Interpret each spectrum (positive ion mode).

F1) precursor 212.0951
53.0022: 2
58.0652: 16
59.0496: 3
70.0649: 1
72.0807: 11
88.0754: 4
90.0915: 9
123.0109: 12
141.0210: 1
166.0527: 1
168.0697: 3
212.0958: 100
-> Low-mass fragments fit 90.0915 C4H12NO+, 88.0754 C4H10NO+, 72.0807 C4H10N+, 59.0496 C3H7O+, 58.0652 C3H8N+. Retention 1154 s.

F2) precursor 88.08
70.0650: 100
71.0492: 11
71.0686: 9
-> Not annotated. Retention 1147 s.

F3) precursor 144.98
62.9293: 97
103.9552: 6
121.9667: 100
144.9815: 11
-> Likely inorganic or metal-containing ion. (p = 0.80). Retention 1139 s.

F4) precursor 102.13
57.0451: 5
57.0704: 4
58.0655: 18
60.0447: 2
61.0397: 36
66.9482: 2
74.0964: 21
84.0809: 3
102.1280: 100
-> Low-mass fragments fit 58.0655 C3H8N+, 57.0704 C4H9+. Retention 1161 s.

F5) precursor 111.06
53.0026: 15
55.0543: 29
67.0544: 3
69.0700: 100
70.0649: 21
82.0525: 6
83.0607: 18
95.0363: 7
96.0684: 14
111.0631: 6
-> No confident match or formula. Retention 1140 s.

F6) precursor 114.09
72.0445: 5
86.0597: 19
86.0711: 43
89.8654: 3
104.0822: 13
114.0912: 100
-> Low-mass fragments fit 86.0711 C3H8N3+, 86.0597 C4H8NO+, 72.0445 C3H6NO+. Retention 1146 s.

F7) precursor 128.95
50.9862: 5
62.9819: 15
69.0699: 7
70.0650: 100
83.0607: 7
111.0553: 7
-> Unassigned. Retention 1159 s.

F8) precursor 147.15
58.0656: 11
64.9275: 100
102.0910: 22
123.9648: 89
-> Low-mass fragments fit 102.0910 C5H12NO+, 58.0656 C3H8N+. Retention 1143 s.

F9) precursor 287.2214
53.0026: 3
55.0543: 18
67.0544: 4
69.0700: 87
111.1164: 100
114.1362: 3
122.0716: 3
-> Low-mass fragments fit 111.1164 C8H15+, 69.0700 C5H9+, 55.0543 C4H7+. Retention 1144 s.

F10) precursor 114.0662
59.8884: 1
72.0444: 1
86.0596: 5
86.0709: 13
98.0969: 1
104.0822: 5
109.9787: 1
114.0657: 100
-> Low-mass fragments fit 86.0709 C3H8N3+, 86.0596 C4H8NO+, 72.0444 C3H6NO+. Retention 1153 s.

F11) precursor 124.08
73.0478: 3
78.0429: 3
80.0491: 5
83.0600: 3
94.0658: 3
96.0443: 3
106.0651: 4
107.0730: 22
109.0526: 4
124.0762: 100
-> Unassigned. Retention 1141 s.

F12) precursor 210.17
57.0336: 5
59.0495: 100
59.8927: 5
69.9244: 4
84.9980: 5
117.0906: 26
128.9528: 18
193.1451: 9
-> Unassigned. Retention 1161 s.

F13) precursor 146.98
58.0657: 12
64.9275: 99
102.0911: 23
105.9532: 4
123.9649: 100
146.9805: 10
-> Likely inorganic or metal-containing ion. (p = 0.80). Retention 1155 s.

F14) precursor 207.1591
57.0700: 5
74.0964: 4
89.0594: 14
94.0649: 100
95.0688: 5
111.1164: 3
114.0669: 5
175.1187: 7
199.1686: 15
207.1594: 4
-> Low-mass fragments fit 94.0649 C6H8N+, 89.0594 C4H9O2+. Retention 1141 s.

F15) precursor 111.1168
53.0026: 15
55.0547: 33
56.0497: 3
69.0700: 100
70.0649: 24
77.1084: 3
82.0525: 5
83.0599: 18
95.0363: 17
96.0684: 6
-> Low-mass fragments fit 69.0700 C5H9+, 55.0547 C4H7+. Retention 1150 s.

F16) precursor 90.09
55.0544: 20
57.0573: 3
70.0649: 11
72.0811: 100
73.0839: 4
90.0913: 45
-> Low-mass fragments fit 72.0811 C4H10N+. Retention 1150 s.

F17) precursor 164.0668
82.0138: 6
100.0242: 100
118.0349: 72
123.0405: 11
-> Likely magnesium adduct ion: MgC6H10N3O+. (p = 0.56). Retention 1146 s.

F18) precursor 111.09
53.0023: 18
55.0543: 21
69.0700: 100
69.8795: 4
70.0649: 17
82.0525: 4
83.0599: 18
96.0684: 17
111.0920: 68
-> Low-mass fragments fit 83.0599 C4H7N2+, 70.0649 C4H8N+, 69.0700 C5H9+, 55.0543 C4H7+. Possible markers: 70.0649 (proline immonium). Retention 1138 s.

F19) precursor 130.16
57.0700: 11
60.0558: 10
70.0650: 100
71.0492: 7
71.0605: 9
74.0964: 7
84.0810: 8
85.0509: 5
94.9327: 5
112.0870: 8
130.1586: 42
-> Low-mass fragments fit 74.0964 C4H12N+, 57.0700 C4H9+. Retention 1149 s.

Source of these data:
Sample origin: Homo sapiens
Acquired on: Q Exactive
Smoking: NonSmoker
Material: urine
Method: pHILIC, Q Exactive, positive mode MS/MS
Clinical group: resistant hypertension patients
Extract: chloroform/methanol/water (1:3:1)
Study: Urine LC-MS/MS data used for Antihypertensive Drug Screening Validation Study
